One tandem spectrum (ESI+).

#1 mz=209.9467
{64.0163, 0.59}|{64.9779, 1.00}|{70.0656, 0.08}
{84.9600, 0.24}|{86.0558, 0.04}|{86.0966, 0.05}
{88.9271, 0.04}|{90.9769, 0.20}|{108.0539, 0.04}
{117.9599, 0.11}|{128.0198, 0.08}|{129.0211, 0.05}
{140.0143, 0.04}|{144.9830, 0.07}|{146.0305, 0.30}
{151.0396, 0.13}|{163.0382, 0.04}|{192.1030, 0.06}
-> Unassigned. Elutes at 508 s.

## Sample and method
Sample origin: Homo sapiens
Instrument: Q Exactive
Preparation in this study: Feces extracted with methanol-water (1:1), sulfadimethoxine internal standard; reverse phase C18 LC, Q Exactive, electrospray positive mode.
This injection: treatment: vegan diet; extract: methanol-water (1:1); material: feces; material form: lyophilized; method: Q Exactive, C18 reverse phase, positive mode
Project: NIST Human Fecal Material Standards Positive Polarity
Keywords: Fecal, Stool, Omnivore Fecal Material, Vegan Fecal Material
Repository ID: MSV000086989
